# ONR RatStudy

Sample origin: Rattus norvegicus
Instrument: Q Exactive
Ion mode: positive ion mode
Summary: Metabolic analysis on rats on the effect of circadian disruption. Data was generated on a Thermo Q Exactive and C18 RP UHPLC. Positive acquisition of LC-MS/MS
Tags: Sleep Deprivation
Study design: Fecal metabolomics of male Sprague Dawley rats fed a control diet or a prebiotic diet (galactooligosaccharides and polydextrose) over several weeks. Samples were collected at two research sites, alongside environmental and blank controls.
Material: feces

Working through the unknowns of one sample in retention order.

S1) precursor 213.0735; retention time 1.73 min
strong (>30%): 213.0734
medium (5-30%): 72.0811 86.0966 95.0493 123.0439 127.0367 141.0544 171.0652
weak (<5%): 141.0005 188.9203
Formula: undetermined. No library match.

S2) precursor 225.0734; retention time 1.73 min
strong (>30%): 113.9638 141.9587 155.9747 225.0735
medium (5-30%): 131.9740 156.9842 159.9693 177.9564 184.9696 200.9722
Formula: undetermined. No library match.

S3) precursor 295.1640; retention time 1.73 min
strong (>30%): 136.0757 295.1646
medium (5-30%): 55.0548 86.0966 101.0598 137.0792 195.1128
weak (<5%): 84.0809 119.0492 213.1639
[M+H]+ of C15H22N2O4; probably H-Tyr-Leu-OH, CC(C)CC(NC(=O)C(N)Cc1ccc(O)cc1)C(=O)O or a near isomer. Likely class: Carboxylic acids and derivatives.
Structure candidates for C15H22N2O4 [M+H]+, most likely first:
- 15% H-Tyr-Ile-OH, CCC(C)C(NC(=O)C(N)Cc1ccc(O)cc1)C(=O)O
- 9% H-Tyr-Leu-OH, CC(C)CC(NC(=O)C(N)Cc1ccc(O)cc1)C(=O)O
- 76% other
Fragment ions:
- 295.1646: C15H23N2O4+ (precursor)
- 195.1128: C10H15N2O2+
- 136.0757: C8H10NO+
- 119.0492: C8H7O+
- 101.0598: C5H9O2+
- 86.0966: C5H12N+
- 84.0809: C5H10N+
- 55.0548: C4H7+

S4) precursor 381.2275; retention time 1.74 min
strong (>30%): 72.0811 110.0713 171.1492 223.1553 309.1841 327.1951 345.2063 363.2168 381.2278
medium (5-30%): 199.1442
Precursor loses H2O to 363.2168, 2 H2O to 345.2063, 3 H2O to 327.1951. Low-mass fragments fit 72.0811 C4H10N+. Formula candidates: C22H29N4O2+ (96% of fragment height). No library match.

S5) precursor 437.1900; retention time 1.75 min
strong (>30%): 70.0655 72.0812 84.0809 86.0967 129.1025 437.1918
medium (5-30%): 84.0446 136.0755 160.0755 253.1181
Low-mass fragments fit 86.0967 C5H12N+, 84.0809 C5H10N+, 84.0446 C4H6NO+, 72.0812 C4H10N+, 70.0655 C4H8N+. Formula: undetermined. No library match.

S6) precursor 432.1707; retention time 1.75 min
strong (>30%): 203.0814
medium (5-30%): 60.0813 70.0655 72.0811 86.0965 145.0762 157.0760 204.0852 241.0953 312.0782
Low-mass fragments fit 157.0760 C10H9N2+, 86.0965 C5H12N+, 72.0811 C4H10N+, 70.0655 C4H8N+, 60.0813 C3H10N+. Formula candidates: C20H26N5O4S+ (100% of fragment height). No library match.

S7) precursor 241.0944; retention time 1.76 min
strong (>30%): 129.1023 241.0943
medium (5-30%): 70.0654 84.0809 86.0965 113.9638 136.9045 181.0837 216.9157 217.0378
Low-mass fragments fit 86.0965 C5H12N+, 84.0809 C5H10N+, 70.0654 C4H8N+. Formula candidates: C9H13N4O4+ (63% of fragment height). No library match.

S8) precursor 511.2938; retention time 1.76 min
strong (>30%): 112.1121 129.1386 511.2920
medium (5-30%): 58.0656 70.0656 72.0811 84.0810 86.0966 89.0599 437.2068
Tentative composition C28H39N4O5+.
Fragment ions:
- 511.2920: C28H39N4O5+ (precursor)
- 437.2068: C25H29N2O5+
- 129.1386: C7H17N2+
- 112.1121: C7H14N+
- 86.0966: C5H12N+
- 84.0810: C5H10N+
- 72.0811: C4H10N+
- 70.0656: C4H8N+
- 58.0656: C3H8N+

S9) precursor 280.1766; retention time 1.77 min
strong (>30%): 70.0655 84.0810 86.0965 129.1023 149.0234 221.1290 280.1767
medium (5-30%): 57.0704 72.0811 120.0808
Low-mass fragments fit 120.0808 C8H10N+, 86.0965 C5H12N+, 84.0810 C5H10N+, 72.0811 C4H10N+, 70.0655 C4H8N+, 57.0704 C4H9+. Formula: undetermined. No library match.

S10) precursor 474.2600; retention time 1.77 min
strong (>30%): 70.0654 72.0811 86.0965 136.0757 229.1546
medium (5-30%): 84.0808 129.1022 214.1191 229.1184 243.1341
Low-mass fragments fit 86.0965 C5H12N+, 84.0808 C5H10N+, 72.0811 C4H10N+, 70.0654 C4H8N+. Formula candidates: C25H36N3O6+ (100% of fragment height). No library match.

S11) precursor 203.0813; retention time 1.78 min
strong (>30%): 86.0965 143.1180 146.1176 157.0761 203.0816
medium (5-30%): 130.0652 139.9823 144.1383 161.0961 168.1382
Likely formula C11H10N2O2 ([M+H]+, ion C11H11N2O2+). Some main peaks are unassigned, so the spectrum may be mixed.

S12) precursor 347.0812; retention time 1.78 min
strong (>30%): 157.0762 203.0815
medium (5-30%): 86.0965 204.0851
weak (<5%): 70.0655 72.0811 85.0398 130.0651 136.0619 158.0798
Formula candidates: C15H15N4O4S+ (91% of fragment height). If right, neutral C15H14N4O4S, [M+H]+. If C15H15N4O4S+: assigned ions: 203.0815 C11H11N2O2+, 157.0762 C10H9N2+. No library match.

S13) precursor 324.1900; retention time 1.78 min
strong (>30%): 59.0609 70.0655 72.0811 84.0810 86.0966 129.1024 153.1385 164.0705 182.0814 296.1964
Likely formula C14H27N3O4 ([M+Na]+, ion C14H27N3NaO4+). This ion alone may not settle the call.
Fragment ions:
- 296.1964: C13H27N3NaO3+
- 182.0814: C9H12NO3+
- 164.0705: C9H10NO2+
- 153.1385: C9H17N2+
- 129.1024: C6H13N2O+
- 86.0966: C5H12N+
- 84.0810: C5H10N+
- 72.0811: C4H10N+
- 70.0655: C4H8N+
- 59.0609: C2H7N2+

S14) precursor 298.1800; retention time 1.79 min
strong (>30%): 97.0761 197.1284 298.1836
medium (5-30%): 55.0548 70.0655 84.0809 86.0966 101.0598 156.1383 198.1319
Low-mass fragments fit 97.0761 C5H9N2+, 86.0966 C5H12N+, 84.0809 C5H10N+, 70.0655 C4H8N+, 55.0548 C4H7+. Formula: undetermined. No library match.

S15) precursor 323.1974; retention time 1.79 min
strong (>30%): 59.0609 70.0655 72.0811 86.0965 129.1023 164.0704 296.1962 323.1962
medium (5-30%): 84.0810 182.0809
Tentative composition C17H27N2O4+. A better scan would help confirm this.
Fragment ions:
- 323.1962: C17H27N2O4+ (precursor)
- 182.0809: C9H12NO3+
- 164.0704: C9H10NO2+
- 129.1023: C6H13N2O+
- 86.0965: C5H12N+
- 84.0810: C5H10N+
- 72.0811: C4H10N+
- 70.0655: C4H8N+
- 59.0609: C2H7N2+

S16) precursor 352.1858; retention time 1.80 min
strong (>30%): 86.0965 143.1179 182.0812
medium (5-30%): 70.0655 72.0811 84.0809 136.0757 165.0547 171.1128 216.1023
[M+H]+ of C17H25N3O5; a weak lead is Gly-Ile-Tyr, CCC(C)C(NC(=O)CN)C(=O)NC(Cc1ccc(O)cc1)C(=O)O or something close to it.
Structure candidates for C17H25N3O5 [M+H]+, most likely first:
- 7% Gly-Leu-Tyr, CC(C)CC(NC(=O)CN)C(=O)NC(Cc1ccc(O)cc1)C(=O)O
- 6% Gly-Ile-Tyr, CCC(C)C(NC(=O)CN)C(=O)NC(Cc1ccc(O)cc1)C(=O)O
- 6% Ile-Gly-Tyr, CCC(C)C(N)C(=O)NCC(=O)NC(Cc1ccc(O)cc1)C(=O)O
- 5% Leu-Gly-Tyr, CC(C)CC(N)C(=O)NCC(=O)NC(Cc1ccc(O)cc1)C(=O)O
- 76% other
Fragment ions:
- 216.1023: C13H14NO2+
- 182.0812: C9H12NO3+
- 171.1128: C8H15N2O2+
- 165.0547: C9H9O3+
- 143.1179: C7H15N2O+
- 136.0757: C8H10NO+
- 86.0965: C5H12N+
- 84.0809: C5H10N+
- 72.0811: C4H10N+
- 70.0655: C4H8N+

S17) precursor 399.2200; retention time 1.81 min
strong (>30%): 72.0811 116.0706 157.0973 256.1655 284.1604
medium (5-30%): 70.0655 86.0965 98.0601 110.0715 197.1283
Low-mass fragments fit 116.0706 C5H10NO2+, 86.0965 C5H12N+, 72.0811 C4H10N+, 70.0655 C4H8N+. Formula: undetermined. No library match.

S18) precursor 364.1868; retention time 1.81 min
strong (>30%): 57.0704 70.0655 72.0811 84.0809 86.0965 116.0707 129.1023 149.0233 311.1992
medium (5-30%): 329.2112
[M+H]+ of C18H25N3O5; a weak lead is Thr-Pro-Phe, CC(O)C(N)C(=O)N1CCCC1C(=O)NC(Cc1ccccc1)C(=O)O or something close to it. A better scan would help confirm this.
Structure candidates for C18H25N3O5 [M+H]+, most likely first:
- 52% Thr-Pro-Phe, CC(O)C(N)C(=O)N1CCCC1C(=O)NC(Cc1ccccc1)C(=O)O
- 48% other
Fragment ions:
- 149.0233: C8H5O3+
- 129.1023: C6H13N2O+
- 116.0707: C5H10NO2+
- 86.0965: C5H12N+
- 84.0809: C5H10N+
- 72.0811: C4H10N+
- 70.0655: C4H8N+
- 57.0704: C4H9+

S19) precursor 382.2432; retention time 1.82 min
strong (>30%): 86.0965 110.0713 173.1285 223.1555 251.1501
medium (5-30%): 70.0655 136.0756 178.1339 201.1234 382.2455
[M+H]+ of C18H31N5O4; a weak lead is CCC(C)C(NC(=O)C(Cc1cnc[nH]1)NC(=O)C(N)CC(C)C)C(=O)O or something close to it. Likely class: Polypeptides.
Fragment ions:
- 382.2455: C18H32N5O4+ (precursor)
- 251.1501: C12H19N4O2+
- 223.1555: C11H19N4O+
- 201.1234: C9H17N2O3+
- 178.1339: C10H16N3+
- 173.1285: C8H17N2O2+
- 136.0756: C8H10NO+
- 110.0713: C5H8N3+
- 86.0965: C5H12N+
- 70.0655: C4H8N+

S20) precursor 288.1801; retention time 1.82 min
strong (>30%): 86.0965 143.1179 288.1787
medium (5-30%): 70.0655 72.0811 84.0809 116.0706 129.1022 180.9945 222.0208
Likely formula C14H25NO5 ([M+H]+, ion C14H26NO5+). A better scan would help confirm this.
Fragment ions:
- 288.1787: C14H26NO5+ (precursor)
- 116.0706: C5H10NO2+
- 86.0965: C5H12N+
- 84.0809: C5H10N+
- 72.0811: C4H10N+
- 70.0655: C4H8N+

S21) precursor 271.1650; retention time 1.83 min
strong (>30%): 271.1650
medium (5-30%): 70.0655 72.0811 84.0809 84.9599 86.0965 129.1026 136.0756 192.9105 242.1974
Tentative composition C13H23N2O4+. This ion alone may not settle the call.
Fragment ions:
- 271.1650: C13H23N2O4+ (precursor)
- 136.0756: C8H10NO+
- 129.1026: C6H13N2O+
- 86.0965: C5H12N+
- 84.0809: C5H10N+
- 72.0811: C4H10N+
- 70.0655: C4H8N+

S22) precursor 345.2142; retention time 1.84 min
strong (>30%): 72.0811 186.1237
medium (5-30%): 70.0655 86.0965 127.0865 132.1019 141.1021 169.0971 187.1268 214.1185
Likely formula C15H28N4O5 ([M+H]+, ion C15H29N4O5+). A better scan would help confirm this.
Structure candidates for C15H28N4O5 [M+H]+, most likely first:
- 15% Val-Asn-Ile, CCC(C)C(NC(=O)C(CC(N)=O)NC(=O)C(N)C(C)C)C(=O)O
- 4% Val-Asn-Leu, CC(C)CC(NC(=O)C(CC(N)=O)NC(=O)C(N)C(C)C)C(=O)O
- 81% other
Fragment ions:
- 214.1185: C9H16N3O3+
- 186.1237: C8H16N3O2+
- 169.0971: C8H13N2O2+
- 141.1021: C7H13N2O+
- 132.1019: C6H14NO2+
- 127.0865: C6H11N2O+
- 86.0965: C5H12N+
- 72.0811: C4H10N+
- 70.0655: C4H8N+

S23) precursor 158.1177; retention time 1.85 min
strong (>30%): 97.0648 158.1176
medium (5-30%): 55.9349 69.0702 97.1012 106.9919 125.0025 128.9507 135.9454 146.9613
Composition C8H16NO2+; not identified further.

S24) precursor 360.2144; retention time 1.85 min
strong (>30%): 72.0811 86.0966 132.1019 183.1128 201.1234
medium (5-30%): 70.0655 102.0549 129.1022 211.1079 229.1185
[M+H]+ of C16H29N3O6; a weak lead is Glu-Val-Ile, CCC(C)C(NC(=O)C(NC(=O)C(N)CCC(=O)O)C(C)C)C(=O)O or something close to it.
Structure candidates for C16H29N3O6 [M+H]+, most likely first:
- 25% Glu-Val-Ile, CCC(C)C(NC(=O)C(NC(=O)C(N)CCC(=O)O)C(C)C)C(=O)O
- 13% Glu-Val-Leu, CC(C)CC(NC(=O)C(NC(=O)C(N)CCC(=O)O)C(C)C)C(=O)O
- 62% other
Fragment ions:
- 229.1185: C10H17N2O4+
- 211.1079: C10H15N2O3+
- 201.1234: C9H17N2O3+
- 183.1128: C9H15N2O2+
- 132.1019: C6H14NO2+
- 129.1022: C6H13N2O+
- 102.0549: C4H8NO2+
- 86.0966: C5H12N+
- 72.0811: C4H10N+
- 70.0655: C4H8N+

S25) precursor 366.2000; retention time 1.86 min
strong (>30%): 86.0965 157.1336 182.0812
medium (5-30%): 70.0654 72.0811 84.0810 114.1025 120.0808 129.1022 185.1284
[M+H]+ of C18H27N3O5; a weak lead is Ala-Ile-Tyr, CCC(C)C(NC(=O)C(C)N)C(=O)NC(Cc1ccc(O)cc1)C(=O)O or something close to it. Likely class: Polypeptides.
Structure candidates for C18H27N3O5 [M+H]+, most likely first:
- 17% Ile-Ala-Tyr, CCC(C)C(N)C(=O)NC(C)C(=O)NC(Cc1ccc(O)cc1)C(=O)O
- 10% Ala-Ile-Tyr, CCC(C)C(NC(=O)C(C)N)C(=O)NC(Cc1ccc(O)cc1)C(=O)O
- 6% Leu-Ala-Tyr, CC(C)CC(N)C(=O)NC(C)C(=O)NC(Cc1ccc(O)cc1)C(=O)O
- 67% other
Fragment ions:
- 185.1284: C9H17N2O2+
- 182.0812: C9H12NO3+
- 157.1336: C8H17N2O+
- 129.1022: C6H13N2O+
- 120.0808: C8H10N+
- 114.1025: C5H12N3+
- 86.0965: C5H12N+
- 84.0810: C5H10N+
- 72.0811: C4H10N+
- 70.0654: C4H8N+

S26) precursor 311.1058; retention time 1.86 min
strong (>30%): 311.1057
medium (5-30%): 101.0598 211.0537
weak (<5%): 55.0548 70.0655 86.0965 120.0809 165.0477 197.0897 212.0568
Precursor loses C6H10O4 to 165.0477. Low-mass fragments fit 120.0809 C8H10N+, 86.0965 C5H12N+, 70.0655 C4H8N+, 55.0548 C4H7+. Formula: undetermined. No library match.

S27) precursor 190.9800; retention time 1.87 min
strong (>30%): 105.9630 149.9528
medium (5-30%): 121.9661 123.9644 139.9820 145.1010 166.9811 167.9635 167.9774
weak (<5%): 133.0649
Likely inorganic or metal-containing ion.

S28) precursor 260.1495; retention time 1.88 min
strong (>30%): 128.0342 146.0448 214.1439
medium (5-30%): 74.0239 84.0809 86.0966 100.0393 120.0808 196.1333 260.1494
Likely formula C12H21NO5 ([M+H]+, ion C12H22NO5+). Likely class: Carboxylic acids and derivatives.
Fragment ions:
- 260.1494: C12H22NO5+ (precursor)
- 214.1439: C11H20NO3+
- 196.1333: C11H18NO2+
- 146.0448: C5H8NO4+
- 128.0342: C5H6NO3+
- 120.0808: C8H10N+
- 100.0393: C4H6NO2+
- 86.0966: C5H12N+
- 84.0809: C5H10N+
- 74.0239: C2H4NO2+

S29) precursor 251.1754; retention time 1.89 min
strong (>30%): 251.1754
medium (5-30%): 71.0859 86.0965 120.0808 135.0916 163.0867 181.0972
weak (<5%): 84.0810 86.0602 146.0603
Likely formula C14H22N2O2 ([M+H]+, ion C14H23N2O2+).
Fragment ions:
- 251.1754: C14H23N2O2+ (precursor)
- 181.0972: C9H13N2O2+
- 163.0867: C9H11N2O+
- 135.0916: C8H11N2+
- 120.0808: C8H10N+
- 86.0965: C5H12N+
- 86.0602: C4H8NO+
- 84.0810: C5H10N+
- 71.0859: C5H11+

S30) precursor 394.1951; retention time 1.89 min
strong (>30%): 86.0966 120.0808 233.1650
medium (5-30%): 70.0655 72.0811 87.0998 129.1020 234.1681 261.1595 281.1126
[M+H]+ of C19H27N3O6; a weak lead is Ile-Phe-Asp, CCC(C)C(N)C(=O)NC(Cc1ccccc1)C(=O)NC(CC(=O)O)C(=O)O or something close to it. Likely class: Carboxylic acids and derivatives.
Structure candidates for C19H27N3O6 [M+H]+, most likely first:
- 51% Ile-Phe-Asp, CCC(C)C(N)C(=O)NC(Cc1ccccc1)C(=O)NC(CC(=O)O)C(=O)O
- 9% Leu-Phe-Asp, CC(C)CC(N)C(=O)NC(Cc1ccccc1)C(=O)NC(CC(=O)O)C(=O)O
- 40% other
Fragment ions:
- 281.1126: C13H17N2O5+
- 261.1595: C15H21N2O2+
- 233.1650: C14H21N2O+
- 129.1020: C6H13N2O+
- 120.0808: C8H10N+
- 86.0966: C5H12N+
- 72.0811: C4H10N+
- 70.0655: C4H8N+

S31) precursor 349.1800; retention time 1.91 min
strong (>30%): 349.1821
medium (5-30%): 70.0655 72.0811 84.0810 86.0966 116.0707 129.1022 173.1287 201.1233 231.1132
Low-mass fragments fit 116.0707 C5H10NO2+, 86.0966 C5H12N+, 84.0810 C5H10N+, 72.0811 C4H10N+, 70.0655 C4H8N+. Formula: undetermined. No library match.

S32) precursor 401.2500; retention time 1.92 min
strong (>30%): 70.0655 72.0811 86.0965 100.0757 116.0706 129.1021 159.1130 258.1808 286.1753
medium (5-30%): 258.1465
Low-mass fragments fit 116.0706 C5H10NO2+, 86.0965 C5H12N+, 72.0811 C4H10N+, 70.0655 C4H8N+. Formula: undetermined. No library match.

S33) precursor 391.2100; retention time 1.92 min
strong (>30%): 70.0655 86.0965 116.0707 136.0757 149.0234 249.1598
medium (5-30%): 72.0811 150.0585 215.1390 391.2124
Low-mass fragments fit 116.0707 C5H10NO2+, 86.0965 C5H12N+, 72.0811 C4H10N+, 70.0655 C4H8N+. Formula: undetermined. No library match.

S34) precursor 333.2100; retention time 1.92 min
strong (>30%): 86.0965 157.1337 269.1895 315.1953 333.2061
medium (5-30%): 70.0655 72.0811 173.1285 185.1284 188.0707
Low-mass fragments fit 86.0965 C5H12N+, 72.0811 C4H10N+, 70.0655 C4H8N+. Formula: undetermined. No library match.
